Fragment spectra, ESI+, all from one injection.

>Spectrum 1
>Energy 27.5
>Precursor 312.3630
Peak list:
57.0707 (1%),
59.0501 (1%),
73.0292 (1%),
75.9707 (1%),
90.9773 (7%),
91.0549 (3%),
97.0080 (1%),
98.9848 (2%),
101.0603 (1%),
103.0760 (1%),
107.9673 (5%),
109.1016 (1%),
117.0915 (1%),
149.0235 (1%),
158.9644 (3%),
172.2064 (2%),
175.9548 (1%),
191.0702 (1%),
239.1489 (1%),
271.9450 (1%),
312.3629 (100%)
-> Tentative composition C21H46N+. This spectrum alone may not be enough to confirm it. RT = 16.7 min

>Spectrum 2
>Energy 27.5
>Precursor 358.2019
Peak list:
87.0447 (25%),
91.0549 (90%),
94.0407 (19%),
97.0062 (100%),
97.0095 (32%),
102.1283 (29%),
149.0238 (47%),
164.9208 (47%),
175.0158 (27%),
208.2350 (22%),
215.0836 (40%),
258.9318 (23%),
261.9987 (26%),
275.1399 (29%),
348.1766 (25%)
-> Tentative composition C21H28NO4+. This scan alone may not settle the call. Much of the strong signal is not assigned to this ion. RT = 16.7 min

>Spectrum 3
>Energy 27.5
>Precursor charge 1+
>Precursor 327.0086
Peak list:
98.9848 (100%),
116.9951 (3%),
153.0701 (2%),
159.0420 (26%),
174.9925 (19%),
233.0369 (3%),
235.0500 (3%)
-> Tentative composition C9H19Cl3O4P+. RT = 16.7 min

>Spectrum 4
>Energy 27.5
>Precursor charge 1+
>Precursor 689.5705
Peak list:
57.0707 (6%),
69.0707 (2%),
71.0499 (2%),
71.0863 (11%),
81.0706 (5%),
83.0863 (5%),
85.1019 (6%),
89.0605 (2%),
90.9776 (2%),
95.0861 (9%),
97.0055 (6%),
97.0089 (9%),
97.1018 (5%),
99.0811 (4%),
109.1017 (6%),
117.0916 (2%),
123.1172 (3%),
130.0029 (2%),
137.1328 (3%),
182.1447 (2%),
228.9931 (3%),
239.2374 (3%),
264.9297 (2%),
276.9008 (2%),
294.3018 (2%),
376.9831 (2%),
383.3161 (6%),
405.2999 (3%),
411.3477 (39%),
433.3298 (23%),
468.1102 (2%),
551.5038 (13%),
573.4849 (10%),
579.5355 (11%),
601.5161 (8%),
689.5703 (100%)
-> Ion C41H78NaO6+, likely [M+Na]+ of C41H78O6; structure open. Likely class: Glycerolipids. (p = 0.94). RT = 16.7 min.
Peaks:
57.0707 C4H9+
69.0707 C5H9+
71.0499 C4H7O+
71.0863 C5H11+
81.0706 C6H9+
83.0863 C6H11+
85.1019 C6H13+
95.0861 C7H11+
97.1018 C7H13+
99.0811 C6H11O+
109.1017 C8H13+
117.0916 C6H13O2+
123.1172 C9H15+
137.1328 C10H17+
239.2374 C16H31O+
405.2999 C23H42NaO4+
433.3298 C25H46NaO4+
689.5703 C41H78NaO6+ (precursor)

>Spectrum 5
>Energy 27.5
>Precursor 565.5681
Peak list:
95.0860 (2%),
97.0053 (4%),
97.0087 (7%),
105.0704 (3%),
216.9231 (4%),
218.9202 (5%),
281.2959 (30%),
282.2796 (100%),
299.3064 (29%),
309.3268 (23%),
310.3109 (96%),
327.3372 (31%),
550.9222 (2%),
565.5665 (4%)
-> [M+H]+ of C36H72N2O2; probably N-[2-(hexadecanoylamino)ethyl]octadecanamide, CCCCCCCCCCCCCCCCCC(=O)NCCNC(=O)CCCCCCCCCCCCCCC or a near isomer. (p = 0.72). RT = 16.7 min.
Peaks:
281.2959 C18H37N2+
282.2796 C18H36NO+
299.3064 C18H39N2O+
309.3268 C20H41N2+
310.3109 C20H40NO+
327.3372 C20H43N2O+
565.5665 C36H73N2O2+ (precursor)
Ranked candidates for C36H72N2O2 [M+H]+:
0.72 N-[2-(hexadecanoylamino)ethyl]octadecanamide, CCCCCCCCCCCCCCCCCC(=O)NCCNC(=O)CCCCCCCCCCCCCCC
0.28 not listed

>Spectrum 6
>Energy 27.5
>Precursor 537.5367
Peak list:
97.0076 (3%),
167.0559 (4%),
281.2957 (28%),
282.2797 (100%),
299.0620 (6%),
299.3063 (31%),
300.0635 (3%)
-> [M+H]+ of C34H68N2O2; probably N-[2-(hexadecanoylamino)ethyl]hexadecanamide, CCCCCCCCCCCCCCCC(=O)NCCNC(=O)CCCCCCCCCCCCCCC or a near isomer. Likely class: Fatty Acyls. (p = 0.73). RT = 16.7 min.
Peaks:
281.2957 C18H37N2+
282.2797 C18H36NO+
299.3063 C18H39N2O+
Ranked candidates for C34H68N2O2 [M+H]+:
0.73 N-[2-(hexadecanoylamino)ethyl]hexadecanamide, CCCCCCCCCCCCCCCC(=O)NCCNC(=O)CCCCCCCCCCCCCCC
0.04 2-hexyl-N-[2-(2-hexyldecanoylamino)ethyl]decanamide, CCCCCCCCC(CCCCCC)C(=O)NCCNC(=O)C(CCCCCC)CCCCCCCC
0.23 not listed

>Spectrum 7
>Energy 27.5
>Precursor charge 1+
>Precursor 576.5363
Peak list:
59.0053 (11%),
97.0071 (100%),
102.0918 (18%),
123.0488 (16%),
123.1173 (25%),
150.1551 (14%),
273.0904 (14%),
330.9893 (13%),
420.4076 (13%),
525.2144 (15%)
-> Fragments with one fitting formula: 123.1173 C9H15+, 102.0918 C5H12NO+. RT = 16.8 min

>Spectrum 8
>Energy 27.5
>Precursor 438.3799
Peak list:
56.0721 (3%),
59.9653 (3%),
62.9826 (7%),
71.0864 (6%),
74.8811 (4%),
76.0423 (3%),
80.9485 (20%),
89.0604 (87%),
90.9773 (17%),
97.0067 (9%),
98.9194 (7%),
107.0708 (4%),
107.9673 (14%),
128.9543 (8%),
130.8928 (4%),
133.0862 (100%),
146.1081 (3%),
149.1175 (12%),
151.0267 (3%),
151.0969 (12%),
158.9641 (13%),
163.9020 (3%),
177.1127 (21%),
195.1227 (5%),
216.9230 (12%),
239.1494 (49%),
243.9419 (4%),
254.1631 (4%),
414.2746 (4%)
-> Ion C23H52NO6+, likely [M+NH4]+ of C23H48O6; structure open. Likely class: Organooxygen compounds. (p = 0.86). RT = 16.8 min.
Peaks:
71.0864 C5H11+
149.1175 C7H17O3+
151.0969 C6H15O4+
195.1227 C8H19O5+
239.1494 C10H23O6+
Ranked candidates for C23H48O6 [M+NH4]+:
0.13 2-[2-[2-[2-(2-tridecoxyethoxy)ethoxy]ethoxy]ethoxy]ethanol, CCCCCCCCCCCCCOCCOCCOCCOCCOCCO
0.08 CCCCCCCCCCCC(C)OCCOCCOCCOCCOCCO (in silico)
0.03 CCCCCCCC(CCCCC)OCCOCCOCCOCCOCCO
0.76 not listed

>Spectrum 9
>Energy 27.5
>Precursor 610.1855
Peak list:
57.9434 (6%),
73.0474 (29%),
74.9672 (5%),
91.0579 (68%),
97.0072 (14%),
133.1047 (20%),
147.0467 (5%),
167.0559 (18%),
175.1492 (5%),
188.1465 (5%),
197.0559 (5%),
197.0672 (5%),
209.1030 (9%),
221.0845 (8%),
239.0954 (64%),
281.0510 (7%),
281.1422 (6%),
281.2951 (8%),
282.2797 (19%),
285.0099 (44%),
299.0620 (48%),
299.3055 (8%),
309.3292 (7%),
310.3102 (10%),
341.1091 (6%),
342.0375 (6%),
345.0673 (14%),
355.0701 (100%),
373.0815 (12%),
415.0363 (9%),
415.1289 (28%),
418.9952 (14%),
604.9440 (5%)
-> Likely siloxane background ion. (p = 0.95). RT = 16.8 min

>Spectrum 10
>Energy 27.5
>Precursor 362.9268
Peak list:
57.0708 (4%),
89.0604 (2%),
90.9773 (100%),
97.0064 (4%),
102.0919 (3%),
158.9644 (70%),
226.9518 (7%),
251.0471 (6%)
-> Likely salt cluster ion: C5H5O10Na6+. (p = 0.94). RT = 16.8 min

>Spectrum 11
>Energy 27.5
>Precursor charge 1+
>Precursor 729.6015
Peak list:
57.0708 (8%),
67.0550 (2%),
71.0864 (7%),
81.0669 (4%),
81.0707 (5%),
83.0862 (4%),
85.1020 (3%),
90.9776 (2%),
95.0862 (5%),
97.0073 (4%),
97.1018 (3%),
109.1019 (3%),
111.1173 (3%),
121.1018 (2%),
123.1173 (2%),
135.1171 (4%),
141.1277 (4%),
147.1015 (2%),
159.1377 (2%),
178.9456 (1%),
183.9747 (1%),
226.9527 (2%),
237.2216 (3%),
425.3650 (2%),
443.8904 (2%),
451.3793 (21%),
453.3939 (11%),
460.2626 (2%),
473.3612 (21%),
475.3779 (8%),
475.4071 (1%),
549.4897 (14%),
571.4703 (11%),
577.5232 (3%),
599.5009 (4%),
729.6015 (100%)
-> Tentative composition C44H82NaO6+. RT = 16.8 min.
Peaks:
57.0708 C4H9+
67.0550 C5H7+
71.0864 C5H11+
81.0707 C6H9+
83.0862 C6H11+
85.1020 C6H13+
95.0862 C7H11+
97.1018 C7H13+
109.1019 C8H13+
111.1173 C8H15+
121.1018 C9H13+
123.1173 C9H15+
135.1171 C10H15+
141.1277 C9H17O+
147.1015 C7H15O3+
159.1377 C9H19O2+
237.2216 C16H29O+
425.3650 C26H49O4+
453.3939 C26H54NaO4+
473.3612 C28H50NaO4+
475.3779 C28H52NaO4+
571.4703 C35H64NaO4+
577.5232 C37H69O4+
729.6015 C44H82NaO6+ (precursor)

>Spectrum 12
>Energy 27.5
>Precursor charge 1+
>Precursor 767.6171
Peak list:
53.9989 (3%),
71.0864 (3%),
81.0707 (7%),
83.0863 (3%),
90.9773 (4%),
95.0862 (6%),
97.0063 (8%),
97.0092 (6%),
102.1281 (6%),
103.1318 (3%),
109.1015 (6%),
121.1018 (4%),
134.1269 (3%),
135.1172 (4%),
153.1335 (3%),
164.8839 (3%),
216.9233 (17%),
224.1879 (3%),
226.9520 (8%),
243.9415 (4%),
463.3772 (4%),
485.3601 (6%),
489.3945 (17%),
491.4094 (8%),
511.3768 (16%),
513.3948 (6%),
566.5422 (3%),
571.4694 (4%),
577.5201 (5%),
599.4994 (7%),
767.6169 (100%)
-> Tentative composition C47H84NaO6+. RT = 16.8 min.
Peaks:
71.0864 C5H11+
81.0707 C6H9+
83.0863 C6H11+
95.0862 C7H11+
109.1015 C8H13+
121.1018 C9H13+
135.1172 C10H15+
463.3772 C27H52NaO4+
491.4094 C29H56NaO4+
511.3768 C31H52NaO4+
767.6169 C47H84NaO6+ (precursor)

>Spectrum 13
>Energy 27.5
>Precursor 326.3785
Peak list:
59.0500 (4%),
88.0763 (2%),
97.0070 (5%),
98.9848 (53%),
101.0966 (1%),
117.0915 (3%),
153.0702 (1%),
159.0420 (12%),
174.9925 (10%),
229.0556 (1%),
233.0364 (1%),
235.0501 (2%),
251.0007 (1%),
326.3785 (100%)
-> Fragments with one fitting formula: 117.0915 C6H13O2+, 59.0500 C3H7O+. RT = 16.8 min

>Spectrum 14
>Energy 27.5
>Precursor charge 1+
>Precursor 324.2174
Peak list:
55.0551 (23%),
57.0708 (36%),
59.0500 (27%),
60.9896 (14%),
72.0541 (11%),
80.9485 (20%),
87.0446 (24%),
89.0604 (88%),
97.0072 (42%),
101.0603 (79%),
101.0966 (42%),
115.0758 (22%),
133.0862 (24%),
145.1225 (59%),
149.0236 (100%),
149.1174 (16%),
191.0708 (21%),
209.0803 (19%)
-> [M+NH4]+ of C18H26O4; a weak lead is Dipentyl phthalate, CCCCCOC(=O)c1ccccc1C(=O)OCCCCC or something close to it. (p = 0.58). RT = 16.8 min.
Peaks:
55.0551 C4H7+
57.0708 C4H9+
59.0500 C3H7O+
87.0446 C4H7O2+
101.0603 C5H9O2+
101.0966 C6H13O+
115.0758 C6H11O2+
145.1225 C8H17O2+
149.0236 C8H5O3+
149.1174 C7H17O3+

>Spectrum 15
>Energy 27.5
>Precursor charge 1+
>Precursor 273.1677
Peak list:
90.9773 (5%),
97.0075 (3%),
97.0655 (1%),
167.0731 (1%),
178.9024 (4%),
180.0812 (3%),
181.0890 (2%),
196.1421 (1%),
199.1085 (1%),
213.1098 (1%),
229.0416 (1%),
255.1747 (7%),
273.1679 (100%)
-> The ion is C12H26NaO5+. This ion alone may not settle the call. RT = 16.8 min

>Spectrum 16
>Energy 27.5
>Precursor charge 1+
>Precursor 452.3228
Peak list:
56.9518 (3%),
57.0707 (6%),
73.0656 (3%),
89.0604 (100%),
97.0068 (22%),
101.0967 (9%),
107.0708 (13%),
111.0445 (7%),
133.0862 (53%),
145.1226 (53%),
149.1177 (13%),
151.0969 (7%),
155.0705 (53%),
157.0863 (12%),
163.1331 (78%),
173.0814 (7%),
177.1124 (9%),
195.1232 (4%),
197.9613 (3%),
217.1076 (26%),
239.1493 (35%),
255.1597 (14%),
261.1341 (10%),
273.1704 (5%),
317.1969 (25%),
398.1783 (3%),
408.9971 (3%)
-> [M+NH4]+ of C22H42O8, probably Bis[2-(2-butoxyethoxy)ethyl] hexandioate, CCCCOCCOCCOC(=O)CCCCC(=O)OCCOCCOCCCC. (p = 0.72). RT = 16.8 min.
Peaks:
57.0707 C4H9+ (piece *CCCC)
89.0604 C4H9O2+
101.0967 C6H13O+ (piece *CCOCCCC)
107.0708 C4H11O3+
111.0445 C6H7O2+
133.0862 C6H13O3+
145.1226 C8H17O2+ (piece *CCOCCOCCCC)
149.1177 C7H17O3+
151.0969 C6H15O4+
155.0705 C8H11O3+
157.0863 C8H13O3+
163.1331 C8H19O3+ (piece *OCCOCCOCCCC)
173.0814 C8H13O4+
177.1124 C8H17O4+
217.1076 C10H17O5+
239.1493 C10H23O6+
Ranked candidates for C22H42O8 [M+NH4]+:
0.72 Bis[2-(2-butoxyethoxy)ethyl] hexandioate, CCCCOCCOCCOC(=O)CCCCC(=O)OCCOCCOCCCC
0.28 not listed

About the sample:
Organism or sample type: Homo sapiens
Mass spectrometer: Thermo Q Exactive Orbitrap
Study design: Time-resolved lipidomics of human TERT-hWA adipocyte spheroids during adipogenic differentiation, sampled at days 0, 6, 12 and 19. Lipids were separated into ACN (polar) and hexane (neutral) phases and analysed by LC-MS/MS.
Treatment: adipogenic differentiation cocktail
Strain: TERT-hWA
Time: day 19
Method: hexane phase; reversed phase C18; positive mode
Extract: hexane phase
Material: Adipocyte spheroids
Dataset: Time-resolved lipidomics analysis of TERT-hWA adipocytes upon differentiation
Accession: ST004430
